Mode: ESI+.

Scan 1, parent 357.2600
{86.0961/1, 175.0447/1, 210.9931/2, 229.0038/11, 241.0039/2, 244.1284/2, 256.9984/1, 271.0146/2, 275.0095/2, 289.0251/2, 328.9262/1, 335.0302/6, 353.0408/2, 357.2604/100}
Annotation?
Fragments with one fitting formula: 86.0961 C5H12N+. It comes off at 343 s.

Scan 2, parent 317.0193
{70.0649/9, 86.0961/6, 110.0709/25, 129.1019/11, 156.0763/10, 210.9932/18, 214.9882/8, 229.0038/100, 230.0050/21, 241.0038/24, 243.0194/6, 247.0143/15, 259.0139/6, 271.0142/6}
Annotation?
Tentative formulas, best first: C7H14N2O8PS+ (81% of fragment height). If C7H14N2O8PS+: fragment formulas: 271.0142 C6H12N2O6PS+, 259.0139 C5H12N2O6PS+, 247.0143 C4H12N2O6PS+, 243.0194 C5H12N2O5PS+, 241.0038 C5H10N2O5PS+, 229.0038 C4H10N2O5PS+, 214.9882 C3H8N2O5PS+, 210.9932 C4H8N2O4PS+, 129.1019 C6H13N2O+, 86.0961 C5H12N+, 70.0649 C4H8N+. It comes off at 343 s.

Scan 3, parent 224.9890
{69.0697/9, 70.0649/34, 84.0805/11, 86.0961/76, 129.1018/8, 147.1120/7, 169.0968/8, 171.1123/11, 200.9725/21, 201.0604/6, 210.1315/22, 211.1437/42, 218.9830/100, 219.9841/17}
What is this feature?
No confident match or formula. It comes off at 344 s.

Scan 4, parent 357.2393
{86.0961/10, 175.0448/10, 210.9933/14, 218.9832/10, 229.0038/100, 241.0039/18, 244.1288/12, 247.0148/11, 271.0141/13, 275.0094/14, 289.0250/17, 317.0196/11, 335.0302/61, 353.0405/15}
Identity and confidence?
Fragments with one fitting formula: 86.0961 C5H12N+. It comes off at 346 s.

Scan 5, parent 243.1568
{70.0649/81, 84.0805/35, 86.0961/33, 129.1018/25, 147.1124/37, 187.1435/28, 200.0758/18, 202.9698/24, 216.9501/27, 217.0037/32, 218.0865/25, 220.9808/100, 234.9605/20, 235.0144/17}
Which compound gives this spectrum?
Fragments with one fitting formula: 86.0961 C5H12N+, 84.0805 C5H10N+, 70.0649 C4H8N+. Possible markers: 86.0961 (leucine or isoleucine immonium), 84.0805 (lysine or pipecolate immonium), 70.0649 (proline immonium). It comes off at 346 s.

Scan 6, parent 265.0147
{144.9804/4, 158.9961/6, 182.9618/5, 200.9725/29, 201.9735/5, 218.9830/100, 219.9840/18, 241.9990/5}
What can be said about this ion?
Reads as inorganic or metal-containing ion. It comes off at 346 s.

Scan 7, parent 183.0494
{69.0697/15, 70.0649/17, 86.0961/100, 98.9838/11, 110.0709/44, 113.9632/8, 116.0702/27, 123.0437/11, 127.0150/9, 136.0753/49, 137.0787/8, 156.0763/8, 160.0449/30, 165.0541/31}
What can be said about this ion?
Fragments with one fitting formula: 116.0702 C5H10NO2+. It comes off at 346 s.

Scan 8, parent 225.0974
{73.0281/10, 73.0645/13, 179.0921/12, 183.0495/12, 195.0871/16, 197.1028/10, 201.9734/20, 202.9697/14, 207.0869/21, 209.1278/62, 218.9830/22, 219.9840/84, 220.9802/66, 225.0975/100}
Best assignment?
Best ion formula, uncertain: C9H13N4O3+. This spectrum alone may not be enough to confirm it. Some main peaks are unassigned, so the spectrum may be mixed. It comes off at 348 s.

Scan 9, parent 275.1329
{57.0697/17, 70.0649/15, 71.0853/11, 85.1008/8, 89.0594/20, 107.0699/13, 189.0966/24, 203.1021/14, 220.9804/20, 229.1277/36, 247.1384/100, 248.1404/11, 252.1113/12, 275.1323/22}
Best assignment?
Losses from the precursor: CO to 247.1384, CH2O2 to 229.1277. Fragments with one fitting formula: 107.0699 C4H11O3+, 71.0853 C5H11+, 70.0649 C4H8N+, 57.0697 C4H9+. Possible markers: 70.0649 (proline immonium). It comes off at 348 s.

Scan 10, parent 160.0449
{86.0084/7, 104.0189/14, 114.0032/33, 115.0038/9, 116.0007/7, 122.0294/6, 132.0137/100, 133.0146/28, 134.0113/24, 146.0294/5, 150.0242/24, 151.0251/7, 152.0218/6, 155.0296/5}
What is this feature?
Losses from the precursor: C2H4 to 132.0137, C2H6O to 114.0032. It comes off at 349 s.

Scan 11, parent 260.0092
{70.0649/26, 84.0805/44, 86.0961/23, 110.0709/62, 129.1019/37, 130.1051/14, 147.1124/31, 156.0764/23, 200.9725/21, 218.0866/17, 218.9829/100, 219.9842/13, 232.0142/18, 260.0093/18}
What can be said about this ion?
Losses from the precursor: CO to 232.0142. It comes off at 349 s.

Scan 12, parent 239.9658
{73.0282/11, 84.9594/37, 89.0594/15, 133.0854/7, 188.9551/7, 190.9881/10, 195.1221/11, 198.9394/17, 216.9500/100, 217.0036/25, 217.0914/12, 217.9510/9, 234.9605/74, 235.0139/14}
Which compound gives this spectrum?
Reads as calcium adduct ion (CaC3H6NO9+). It comes off at 350 s.

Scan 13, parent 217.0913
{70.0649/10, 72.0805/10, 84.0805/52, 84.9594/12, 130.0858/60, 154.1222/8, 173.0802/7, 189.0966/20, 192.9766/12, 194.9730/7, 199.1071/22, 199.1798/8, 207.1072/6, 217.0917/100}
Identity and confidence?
Losses from the precursor: CO to 189.0966. It comes off at 350 s.

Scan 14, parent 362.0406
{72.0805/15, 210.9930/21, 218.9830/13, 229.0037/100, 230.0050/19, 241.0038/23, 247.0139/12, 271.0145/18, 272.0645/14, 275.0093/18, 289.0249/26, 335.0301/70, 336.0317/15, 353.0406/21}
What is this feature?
Losses from the precursor: HCN to 335.0301. Fragments with one fitting formula: 72.0805 C4H10N+. Tentative formulas, best first: C13H13N3NaO6S+ (84% of fragment height). It comes off at 350 s.

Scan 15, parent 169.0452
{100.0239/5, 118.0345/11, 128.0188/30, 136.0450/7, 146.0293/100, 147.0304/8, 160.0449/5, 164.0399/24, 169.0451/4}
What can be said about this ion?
Reads as magnesium adduct ion (MgC5H9N2O3+). This scan alone may not settle the call. It comes off at 350 s.

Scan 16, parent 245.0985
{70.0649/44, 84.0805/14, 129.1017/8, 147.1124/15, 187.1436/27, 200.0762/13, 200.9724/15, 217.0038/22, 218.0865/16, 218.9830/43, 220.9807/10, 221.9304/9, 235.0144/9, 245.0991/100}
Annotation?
Losses from the precursor: CH3NO to 200.0762. Fragments with one fitting formula: 129.1017 C6H13N2O+. It comes off at 350 s.

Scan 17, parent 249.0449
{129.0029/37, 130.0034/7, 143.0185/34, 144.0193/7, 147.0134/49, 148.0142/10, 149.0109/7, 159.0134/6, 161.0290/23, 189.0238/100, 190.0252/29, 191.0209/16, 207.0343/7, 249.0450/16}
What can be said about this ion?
Losses from the precursor: C2H4O2 to 189.0238. It comes off at 351 s.

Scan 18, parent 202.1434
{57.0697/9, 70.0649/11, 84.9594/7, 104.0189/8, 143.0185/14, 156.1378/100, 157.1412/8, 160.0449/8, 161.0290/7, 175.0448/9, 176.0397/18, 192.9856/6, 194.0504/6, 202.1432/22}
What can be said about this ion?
Best ion formula, uncertain: C10H20NO3+. Class: Carboxylic acids and derivatives. It comes off at 352 s.
Peak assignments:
- 57.0697 C4H9+
- 70.0649 C4H8N+
- 156.1378 C9H18NO+
- 202.1432 C10H20NO3+ (precursor)

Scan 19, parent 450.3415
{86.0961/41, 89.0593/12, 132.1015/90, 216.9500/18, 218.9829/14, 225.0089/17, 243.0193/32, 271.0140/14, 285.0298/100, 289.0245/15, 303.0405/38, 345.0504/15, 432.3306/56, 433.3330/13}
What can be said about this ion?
Losses from the precursor: H2O to 432.3306. Fragments with one fitting formula: 132.1015 C6H14NO2+, 89.0593 C4H9O2+, 86.0961 C5H12N+. Possible markers: 86.0961 (leucine or isoleucine immonium). It comes off at 353 s.

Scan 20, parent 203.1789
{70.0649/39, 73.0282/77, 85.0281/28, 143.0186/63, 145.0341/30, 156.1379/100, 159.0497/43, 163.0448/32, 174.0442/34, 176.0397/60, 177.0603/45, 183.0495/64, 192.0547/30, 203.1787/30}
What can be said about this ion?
Unassigned. It comes off at 353 s.

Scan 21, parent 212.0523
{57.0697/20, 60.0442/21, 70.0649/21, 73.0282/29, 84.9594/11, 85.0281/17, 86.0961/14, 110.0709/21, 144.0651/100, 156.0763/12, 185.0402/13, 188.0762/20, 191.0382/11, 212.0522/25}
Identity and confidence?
Ion C7H11NNaO5+, likely [M+Na]+ of C7H11NO5; structure open. This scan alone may not settle the call. It comes off at 354 s.
Peak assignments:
- 57.0697 C4H9+
- 60.0442 C2H6NO+
- 70.0649 C4H8N+
- 73.0282 C3H5O2+
- 85.0281 C4H5O2+
- 144.0651 C6H10NO3+
- 212.0522 C7H11NNaO5+ (precursor)

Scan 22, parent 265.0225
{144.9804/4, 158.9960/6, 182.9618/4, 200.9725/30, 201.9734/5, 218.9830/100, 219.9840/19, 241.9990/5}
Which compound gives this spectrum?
Tentative formulas, best first: C6H9N4O6S+ (53% of fragment height). It comes off at 354 s.

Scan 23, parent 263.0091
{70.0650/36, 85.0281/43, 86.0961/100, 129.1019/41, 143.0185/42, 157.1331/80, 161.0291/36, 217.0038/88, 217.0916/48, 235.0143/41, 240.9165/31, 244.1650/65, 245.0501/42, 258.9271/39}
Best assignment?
Losses from the precursor: CO to 235.0143, CH2O2 to 217.0038. It comes off at 354 s.

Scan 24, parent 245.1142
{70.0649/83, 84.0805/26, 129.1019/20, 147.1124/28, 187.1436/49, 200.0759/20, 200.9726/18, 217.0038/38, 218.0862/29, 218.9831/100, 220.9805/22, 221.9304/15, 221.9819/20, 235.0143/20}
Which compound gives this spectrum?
Fragments with one fitting formula: 147.1124 C6H15N2O2+, 129.1019 C6H13N2O+, 84.0805 C5H10N+, 70.0649 C4H8N+. Possible markers: 84.0805 (lysine or pipecolate immonium), 70.0649 (proline immonium). It comes off at 355 s.

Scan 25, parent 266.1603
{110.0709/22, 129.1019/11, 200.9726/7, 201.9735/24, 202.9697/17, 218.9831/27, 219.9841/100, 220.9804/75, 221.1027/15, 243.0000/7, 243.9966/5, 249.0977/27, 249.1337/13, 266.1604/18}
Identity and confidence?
Losses from the precursor: NH3 to 249.1337, C2H7N to 221.1027. Fragments with one fitting formula: 129.1019 C6H13N2O+, 110.0709 C5H8N3+. Possible markers: 110.0709 (histidine immonium). It comes off at 355 s.

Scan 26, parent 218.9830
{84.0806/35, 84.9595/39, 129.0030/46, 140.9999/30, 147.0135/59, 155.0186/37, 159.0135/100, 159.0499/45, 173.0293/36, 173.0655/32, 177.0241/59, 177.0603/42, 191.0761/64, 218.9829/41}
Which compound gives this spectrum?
Unassigned. It comes off at 357 s.

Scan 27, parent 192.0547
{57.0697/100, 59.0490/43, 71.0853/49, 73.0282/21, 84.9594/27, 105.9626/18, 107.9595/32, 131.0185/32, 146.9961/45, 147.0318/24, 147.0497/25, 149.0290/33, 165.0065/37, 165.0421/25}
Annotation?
Losses from the precursor: C2H7N to 146.9961. Fragments with one fitting formula: 73.0282 C3H5O2+, 59.0490 C3H7O+, 57.0697 C4H9+. It comes off at 357 s.

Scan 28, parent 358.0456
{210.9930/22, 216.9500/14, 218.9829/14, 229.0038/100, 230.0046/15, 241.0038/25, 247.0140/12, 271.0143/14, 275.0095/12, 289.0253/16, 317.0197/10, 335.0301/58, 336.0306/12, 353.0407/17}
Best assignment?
Reads as metal adduct ion. It comes off at 358 s.

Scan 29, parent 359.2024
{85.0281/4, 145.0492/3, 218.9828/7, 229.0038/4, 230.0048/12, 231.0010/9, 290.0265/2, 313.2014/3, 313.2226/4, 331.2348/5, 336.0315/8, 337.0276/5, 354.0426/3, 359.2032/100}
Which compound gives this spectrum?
Fragments with one fitting formula: 145.0492 C6H9O4+, 85.0281 C4H5O2+. It comes off at 358 s.

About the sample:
Sample origin: Archangium primigenium
Instrument: Orbitrap Fusion
Method: Orbitrap Fusion
Project: Dataset Creation from GNPS Molcular Networking
Keywords: Archangium
